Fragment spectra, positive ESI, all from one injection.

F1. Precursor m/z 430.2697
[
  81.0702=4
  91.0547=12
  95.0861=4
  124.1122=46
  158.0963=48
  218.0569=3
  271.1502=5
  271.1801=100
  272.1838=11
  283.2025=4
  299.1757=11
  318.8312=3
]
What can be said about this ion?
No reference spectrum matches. Tentative formulas, best first: C24H36N3O4+, score 0.75. The first would be C24H35N3O4 as [M+H]+. Under C24H36N3O4+: main product ions: 299.1757 C18H23N2O2+, 283.2025 C15H27N2O3+, 271.1801 C17H23N2O+, 158.0963 C11H12N+, 124.1122 C8H14N+, 95.0861 C7H11+, 91.0547 C7H7+, 81.0702 C6H9+. Retention time: 341 s.

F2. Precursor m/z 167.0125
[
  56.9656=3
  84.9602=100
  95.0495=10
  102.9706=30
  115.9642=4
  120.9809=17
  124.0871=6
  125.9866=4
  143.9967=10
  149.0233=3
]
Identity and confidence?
Reads as inorganic or metal-containing ion. Retention time: 342 s.

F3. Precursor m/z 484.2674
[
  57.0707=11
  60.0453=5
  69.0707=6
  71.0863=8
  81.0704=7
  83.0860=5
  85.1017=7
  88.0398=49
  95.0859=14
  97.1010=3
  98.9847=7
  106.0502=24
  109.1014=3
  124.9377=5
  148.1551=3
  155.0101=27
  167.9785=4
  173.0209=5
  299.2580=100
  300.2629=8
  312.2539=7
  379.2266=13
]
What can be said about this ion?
A weak lead: LPS 15:0, C21H42NO9P, [M+H]+. Retention time: 342 s.
Peak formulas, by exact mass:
- 312.2539 C18H34NO3+ (C3H9O6P lost)
- 299.2580 C18H35O3+ (C3H8NO6P lost)
- 173.0209 C3H10O6P+
- 155.0101 C3H8O5P+
- 106.0502 C3H8NO3+
- 98.9847 H4O4P+
- 95.0859 C7H11+
- 88.0398 C3H6NO2+
- 85.1017 C6H13+
- 83.0860 C6H11+
- 81.0704 C6H9+
- 71.0863 C5H11+
- 69.0707 C5H9+
- 60.0453 C2H6NO+
- 57.0707 C4H9+

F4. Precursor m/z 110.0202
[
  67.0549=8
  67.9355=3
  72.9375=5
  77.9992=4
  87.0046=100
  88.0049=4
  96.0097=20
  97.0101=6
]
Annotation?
Probably not a sample metabolite as such: magnesium adduct ion, MgC2H4N3O+. This scan alone may not settle the call. Retention time: 348 s.

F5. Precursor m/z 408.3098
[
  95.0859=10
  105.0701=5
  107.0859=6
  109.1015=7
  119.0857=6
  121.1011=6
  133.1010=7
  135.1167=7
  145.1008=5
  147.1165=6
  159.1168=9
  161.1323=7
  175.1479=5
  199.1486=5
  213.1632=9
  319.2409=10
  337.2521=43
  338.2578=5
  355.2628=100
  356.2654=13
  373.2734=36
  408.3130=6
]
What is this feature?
Tentatively 7alpha-hydroxy-3-oxo-5beta-cholan-24-oate, CC(CCC(=O)O)C1CCC2C3C(O)CC4CC(=O)CCC4(C)C3CCC12C or a related isomer (C24H38O4, [M+NH4]+). Class: Steroids and steroid derivatives. Retention time: 348 s.
Peak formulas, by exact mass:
- 408.3130 precursor
- 373.2734 C24H37O3+ (H2O + NH3 lost)
- 355.2628 C24H35O2+ (2 H2O + NH3 lost)
- 337.2521 C24H33O+ (H9NO3 lost)
- 213.1632 C16H21+ (C8H21NO4 lost)
- 199.1486 C15H19+
- 175.1479 C13H19+
- 161.1323 C12H17+
- 159.1168 C12H15+
- 147.1165 C11H15+
- 145.1008 C11H13+
- 135.1167 C10H15+
- 133.1010 C10H13+
- 121.1011 C9H13+
- 119.0857 C9H11+
- 109.1015 C8H13+
- 107.0859 C8H11+
- 105.0701 C8H9+
- 95.0859 C7H11+
Ranked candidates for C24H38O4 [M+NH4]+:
- Apocholic acid, CC(CCC(=O)O)C1CCC2=C3CCC4CC(O)CCC4(C)C3CC(O)C21C 30%
- 7alpha-hydroxy-3-oxo-5beta-cholan-24-oate, CC(CCC(=O)O)C1CCC2C3C(O)CC4CC(=O)CCC4(C)C3CCC12C 12%
- none of these 58%

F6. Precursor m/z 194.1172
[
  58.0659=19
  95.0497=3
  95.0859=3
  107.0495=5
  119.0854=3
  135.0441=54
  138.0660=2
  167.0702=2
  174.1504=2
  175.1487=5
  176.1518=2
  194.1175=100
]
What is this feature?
[M]+ of C11H16NO2; best candidate, uncertain: (4-carboxyphenyl)methyl-trimethylazanium, C[N+](C)(C)Cc1ccc(C(=O)O)cc1. Retention time: 351 s.
Peak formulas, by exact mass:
- 194.1175 precursor
- 135.0441 C8H7O2+ (C3H9N lost)
- 119.0854 C9H11+ (C2H5NO2 lost)
- 107.0495 C7H7O+ (C4H9NO lost)
- 95.0859 C7H11+ (C4H5NO2 lost)
- 95.0497 C6H7O+ (C5H9NO lost)
- 58.0659 C3H8N+ (C8H8O2 lost)
Ranked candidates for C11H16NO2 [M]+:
- (4-carboxyphenyl)methyl-trimethylazanium, C[N+](C)(C)Cc1ccc(C(=O)O)cc1 56%
- (3-carboxyphenyl)methyl-trimethylazanium, C[N+](C)(C)Cc1cccc(C(=O)O)c1 6%
- none of these 38%

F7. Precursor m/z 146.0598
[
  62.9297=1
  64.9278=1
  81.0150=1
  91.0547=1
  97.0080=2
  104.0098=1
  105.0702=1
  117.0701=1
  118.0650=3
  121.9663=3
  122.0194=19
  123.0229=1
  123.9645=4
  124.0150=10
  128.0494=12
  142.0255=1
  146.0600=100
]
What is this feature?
Ion formula C9H8NO+; adduct and structure open. Retention time: 354 s.

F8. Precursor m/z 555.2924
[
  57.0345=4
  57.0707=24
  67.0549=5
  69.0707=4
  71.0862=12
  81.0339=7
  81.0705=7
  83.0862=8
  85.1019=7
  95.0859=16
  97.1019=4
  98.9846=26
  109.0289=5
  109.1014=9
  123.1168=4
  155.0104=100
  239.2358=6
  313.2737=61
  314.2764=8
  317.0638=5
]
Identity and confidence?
Probably LPI 16:0, C25H49O12P, as [M+H-H2O]+. Retention time: 363 s.
Peak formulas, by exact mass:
- 317.0638 C9H18O10P+
- 313.2737 C19H37O3+
- 155.0104 C3H8O5P+
- 109.1014 C8H13+
- 109.0289 C6H5O2+
- 98.9846 H4O4P+
- 95.0859 C7H11+
- 85.1019 C6H13+
- 83.0862 C6H11+
- 81.0705 C6H9+
- 81.0339 C5H5O+
- 71.0862 C5H11+
- 67.0549 C5H7+
- 57.0707 C4H9+

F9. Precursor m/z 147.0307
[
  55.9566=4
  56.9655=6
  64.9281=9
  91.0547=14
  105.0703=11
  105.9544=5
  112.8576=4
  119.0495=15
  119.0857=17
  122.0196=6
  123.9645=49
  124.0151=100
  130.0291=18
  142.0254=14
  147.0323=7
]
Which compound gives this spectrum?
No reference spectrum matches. No confident formula. Retention time: 365 s.

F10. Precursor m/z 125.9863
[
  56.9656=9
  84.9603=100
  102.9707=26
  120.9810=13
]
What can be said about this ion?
Probably not a sample metabolite as such: calcium adduct ion, CaC3H4NO2+. Retention time: 366 s.

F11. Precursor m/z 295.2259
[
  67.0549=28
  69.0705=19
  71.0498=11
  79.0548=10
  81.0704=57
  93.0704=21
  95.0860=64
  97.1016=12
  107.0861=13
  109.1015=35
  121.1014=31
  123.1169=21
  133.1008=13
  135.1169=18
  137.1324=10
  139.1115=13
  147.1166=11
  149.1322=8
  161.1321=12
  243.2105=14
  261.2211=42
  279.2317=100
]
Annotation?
Ion formula C18H31O3+; adduct and structure open. Retention time: 372 s.
Peak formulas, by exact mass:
- 161.1321 C12H17+ (C6H14O3 lost)
- 149.1322 C11H17+ (C7H14O3 lost)
- 147.1166 C11H15+ (C7H16O3 lost)
- 139.1115 C9H15O+ (C9H16O2 lost)
- 137.1324 C10H17+ (C8H14O3 lost)
- 135.1169 C10H15+ (C8H16O3 lost)
- 133.1008 C10H13+ (C8H18O3 lost)
- 123.1169 C9H15+ (C9H16O3 lost)
- 121.1014 C9H13+ (C9H18O3 lost)
- 109.1015 C8H13+ (C10H18O3 lost)
- 107.0861 C8H11+ (C10H20O3 lost)
- 97.1016 C7H13+ (C11H18O3 lost)
- 95.0860 C7H11+
- 93.0704 C7H9+
- 81.0704 C6H9+
- 79.0548 C6H7+
- 71.0498 C4H7O+
- 69.0705 C5H9+
- 67.0549 C5H7+

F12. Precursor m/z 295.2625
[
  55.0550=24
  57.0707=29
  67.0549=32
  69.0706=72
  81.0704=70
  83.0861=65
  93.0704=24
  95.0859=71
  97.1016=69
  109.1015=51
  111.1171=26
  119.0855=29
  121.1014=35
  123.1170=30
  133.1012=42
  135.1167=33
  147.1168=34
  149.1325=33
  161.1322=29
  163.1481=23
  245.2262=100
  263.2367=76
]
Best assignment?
A weak lead: FA 18:1;O methyl ester, C19H36O3, [M+H-H2O]+. Retention time: 376 s.
Peak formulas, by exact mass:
- 263.2367 C18H31O+ (CH4O lost)
- 245.2262 C18H29+ (CH6O2 lost)
- 163.1481 C12H19+ (C7H16O2 lost)
- 161.1322 C12H17+ (C7H18O2 lost)
- 149.1325 C11H17+ (C8H18O2 lost)
- 147.1168 C11H15+ (C8H20O2 lost)
- 135.1167 C10H15+ (C9H20O2 lost)
- 133.1012 C10H13+ (C9H22O2 lost)
- 123.1170 C9H15+ (C10H20O2 lost)
- 121.1014 C9H13+ (C10H22O2 lost)
- 119.0855 C9H11+ (C10H24O2 lost)
- 111.1171 C8H15+ (C11H20O2 lost)
- 109.1015 C8H13+ (C11H22O2 lost)
- 97.1016 C7H13+ (C12H22O2 lost)
- 95.0859 C7H11+
- 93.0704 C7H9+
- 83.0861 C6H11+
- 81.0704 C6H9+
- 69.0706 C5H9+
- 67.0549 C5H7+
- 57.0707 C4H9+
- 55.0550 C4H7+

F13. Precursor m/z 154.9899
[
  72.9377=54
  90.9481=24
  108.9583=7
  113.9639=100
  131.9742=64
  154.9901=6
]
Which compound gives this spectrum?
Reads as inorganic or metal-containing ion. Retention time: 377 s.

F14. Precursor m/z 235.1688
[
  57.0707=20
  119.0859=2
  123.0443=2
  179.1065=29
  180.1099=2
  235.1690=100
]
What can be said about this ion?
[M+H]+ of C15H22O2, probably 3,5-Ditert-butyl-4-hydroxybenzaldehyde, CC(C)(C)c1cc(C=O)cc(C(C)(C)C)c1O. Retention time: 378 s.
Peak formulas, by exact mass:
- 235.1690 precursor
- 179.1065 C11H15O2+ (piece *c1cc(C=O)cc(C(C)(C)C)c1O)
- 123.0443 C7H7O2+ (C8H16 lost)
- 119.0859 C9H11+ (C6H12O2 lost)
- 57.0707 C4H9+ (piece *C(C)(C)C)
Ranked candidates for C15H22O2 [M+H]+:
- 3,5-Ditert-butyl-4-hydroxybenzaldehyde, CC(C)(C)c1cc(C=O)cc(C(C)(C)C)c1O 88%
- 3,5-Di-tert-butylsalicylaldehyde, CC(C)(C)c1cc(C=O)c(O)c(C(C)(C)C)c1 6%
- none of these 6%

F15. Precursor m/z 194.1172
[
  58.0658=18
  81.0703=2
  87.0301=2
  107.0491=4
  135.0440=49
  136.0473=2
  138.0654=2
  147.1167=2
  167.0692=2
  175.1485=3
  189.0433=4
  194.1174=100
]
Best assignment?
[M]+ of C11H16NO2; best candidate, uncertain: (4-carboxyphenyl)methyl-trimethylazanium, C[N+](C)(C)Cc1ccc(C(=O)O)cc1. Retention time: 381 s.
Peak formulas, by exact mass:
- 194.1174 precursor
- 135.0440 C8H7O2+ (C3H9N lost)
- 107.0491 C7H7O+ (C4H9NO lost)
- 58.0658 C3H8N+ (C8H8O2 lost)
Ranked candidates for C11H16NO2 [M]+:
- (4-carboxyphenyl)methyl-trimethylazanium, C[N+](C)(C)Cc1ccc(C(=O)O)cc1 56%
- (3-carboxyphenyl)methyl-trimethylazanium, C[N+](C)(C)Cc1cccc(C(=O)O)c1 6%
- none of these 38%

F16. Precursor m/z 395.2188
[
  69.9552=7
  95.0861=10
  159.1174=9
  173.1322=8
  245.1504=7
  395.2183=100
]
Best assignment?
Likely formula C23H32O4 ([M+Na]+, ion C23H32NaO4+). Retention time: 383 s.
Peak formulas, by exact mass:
- 395.2183 precursor
- 173.1322 C13H17+
- 159.1174 C12H15+
- 95.0861 C7H11+
Ranked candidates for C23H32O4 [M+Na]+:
- CC(=O)OC1CCC2(C)C3CCC4(C)C(C(C)=O)=CCC4C3CC3OC32C1 (in silico) 12%
- CC(=O)C12OC1CC1C3CC=C4C(CCC(O)C4(C)C)C3(C)C(=O)CC12C 9%
- none of these 79%

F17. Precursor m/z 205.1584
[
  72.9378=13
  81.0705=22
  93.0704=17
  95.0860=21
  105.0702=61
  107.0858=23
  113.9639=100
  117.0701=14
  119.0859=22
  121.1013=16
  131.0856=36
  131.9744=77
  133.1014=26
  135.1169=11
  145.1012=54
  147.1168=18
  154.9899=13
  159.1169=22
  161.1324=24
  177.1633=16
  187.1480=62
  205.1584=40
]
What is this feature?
Ion formula C14H21O+; adduct and structure open. Retention time: 384 s.
Peak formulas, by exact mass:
- 205.1584 precursor
- 187.1480 C14H19+ (H2O lost)
- 177.1633 C13H21+ (CO lost)
- 161.1324 C12H17+ (C2H4O lost)
- 159.1169 C12H15+ (C2H6O lost)
- 147.1168 C11H15+ (C3H6O lost)
- 145.1012 C11H13+ (C3H8O lost)
- 135.1169 C10H15+ (C4H6O lost)
- 133.1014 C10H13+ (C4H8O lost)
- 131.0856 C10H11+ (C4H10O lost)
- 121.1013 C9H13+ (C5H8O lost)
- 119.0859 C9H11+ (C5H10O lost)
- 117.0701 C9H9+ (C5H12O lost)
- 107.0858 C8H11+ (C6H10O lost)
- 105.0702 C8H9+ (C6H12O lost)
- 95.0860 C7H11+ (C7H10O lost)
- 93.0704 C7H9+ (C7H12O lost)
- 81.0705 C6H9+ (C8H12O lost)

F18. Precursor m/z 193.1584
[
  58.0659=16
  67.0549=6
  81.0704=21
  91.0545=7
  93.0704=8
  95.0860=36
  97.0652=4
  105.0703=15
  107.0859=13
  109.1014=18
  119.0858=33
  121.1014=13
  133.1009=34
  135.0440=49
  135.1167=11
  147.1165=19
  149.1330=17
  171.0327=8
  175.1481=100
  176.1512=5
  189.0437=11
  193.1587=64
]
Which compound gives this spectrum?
Likely formula C13H20O ([M+H]+, ion C13H21O+). Retention time: 386 s.
Peak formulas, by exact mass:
- 193.1587 precursor
- 175.1481 C13H19+ (H2O lost)
- 149.1330 C11H17+ (C2H4O lost)
- 147.1165 C11H15+ (C2H6O lost)
- 135.1167 C10H15+ (C3H6O lost)
- 133.1009 C10H13+ (C3H8O lost)
- 121.1014 C9H13+ (C4H8O lost)
- 119.0858 C9H11+ (C4H10O lost)
- 109.1014 C8H13+ (C5H8O lost)
- 107.0859 C8H11+ (C5H10O lost)
- 105.0703 C8H9+ (C5H12O lost)
- 97.0652 C6H9O+ (C7H12 lost)
- 95.0860 C7H11+ (C6H10O lost)
- 93.0704 C7H9+ (C6H12O lost)
- 91.0545 C7H7+ (C6H14O lost)
- 81.0704 C6H9+ (C7H12O lost)
- 67.0549 C5H7+ (C8H14O lost)

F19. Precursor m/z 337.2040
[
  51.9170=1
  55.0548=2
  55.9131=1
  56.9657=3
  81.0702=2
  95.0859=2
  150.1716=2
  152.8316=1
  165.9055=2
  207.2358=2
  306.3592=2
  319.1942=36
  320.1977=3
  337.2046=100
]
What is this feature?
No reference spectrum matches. Tentative formulas, best first: C16H33O5S+, score 0.29; C19H30ClN2O+, score 0.08. Losses from the precursor: H2O to 319.1942. By mass alone: 81.0702 C6H9+, 55.0548 C4H7+. Retention time: 387 s.

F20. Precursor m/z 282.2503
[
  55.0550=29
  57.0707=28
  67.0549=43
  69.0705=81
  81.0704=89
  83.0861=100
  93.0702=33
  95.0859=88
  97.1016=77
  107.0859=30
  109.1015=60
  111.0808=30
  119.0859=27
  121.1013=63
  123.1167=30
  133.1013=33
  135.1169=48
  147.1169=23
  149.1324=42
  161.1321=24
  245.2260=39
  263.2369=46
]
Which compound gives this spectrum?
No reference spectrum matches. No confident formula. By mass alone: 81.0704 C6H9+, 69.0705 C5H9+, 67.0549 C5H7+, 55.0550 C4H7+. Retention time: 388 s.

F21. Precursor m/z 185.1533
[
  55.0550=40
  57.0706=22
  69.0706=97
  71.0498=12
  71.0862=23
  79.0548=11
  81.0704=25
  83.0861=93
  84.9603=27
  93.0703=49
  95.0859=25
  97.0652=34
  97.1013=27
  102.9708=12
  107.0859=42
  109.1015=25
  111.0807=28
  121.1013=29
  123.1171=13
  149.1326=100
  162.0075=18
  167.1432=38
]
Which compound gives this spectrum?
Likely delta-Undecalactone, CCCCCCC1CCCC(=O)O1 or a close isomer (C11H20O2, [M+H]+). Retention time: 390 s.
Peak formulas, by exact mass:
- 167.1432 C11H19O+ (H2O lost)
- 149.1326 C11H17+ (2 H2O lost)
- 123.1171 C9H15+ (C2H6O2 lost)
- 121.1013 C9H13+ (C2H8O2 lost)
- 111.0807 C7H11O+ (C4H10O lost)
- 109.1015 C8H13+ (C3H8O2 lost)
- 107.0859 C8H11+ (C3H10O2 lost)
- 97.1013 C7H13+ (C4H8O2 lost)
- 97.0652 C6H9O+ (C5H12O lost)
- 95.0859 C7H11+ (C4H10O2 lost)
- 93.0703 C7H9+ (C4H12O2 lost)
- 83.0861 C6H11+ (C5H10O2 lost)
- 81.0704 C6H9+ (C5H12O2 lost)
- 79.0548 C6H7+ (C5H14O2 lost)
- 71.0862 C5H11+ (C6H10O2 lost)
- 71.0498 C4H7O+ (C7H14O lost)
- 69.0706 C5H9+ (C6H12O2 lost)
- 57.0706 C4H9+ (C7H12O2 lost)
- 55.0550 C4H7+ (C7H14O2 lost)
Ranked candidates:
- delta-Undecalactone, CCCCCCC1CCCC(=O)O1 as [M+H]+ 31%
- 11-hydroxyundecanoic acid, O=C(O)CCCCCCCCCCO as [M+H-H2O]+ 6%
- CCCCCCC1(C)CCC(=O)O1 as [M+H]+ 4%
- none of these 59%

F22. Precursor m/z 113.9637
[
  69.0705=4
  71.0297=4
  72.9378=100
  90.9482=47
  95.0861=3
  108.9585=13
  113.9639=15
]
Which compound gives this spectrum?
Probably not a sample metabolite as such: iron adduct ion, FeC2H4NO+. Retention time: 390 s.

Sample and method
Sample origin: Rattus norvegicus
MS platform: Q Exactive
Study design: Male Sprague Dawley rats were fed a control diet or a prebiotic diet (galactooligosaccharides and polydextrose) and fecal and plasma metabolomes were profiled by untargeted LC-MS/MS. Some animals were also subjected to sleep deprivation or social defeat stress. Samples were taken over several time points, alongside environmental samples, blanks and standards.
Latitude and longitude as deposited: 42.06 N, 87.67 W
Strain: Sprague Dawley
Extract: methanol-water methanol-water (1:1)
Treatment: prebiotic diet (GOS and polydextrose)
Time: time point 1
Material: feces
Method: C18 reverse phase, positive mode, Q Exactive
Project: ONR Primary - Stool and Plasma
Accession: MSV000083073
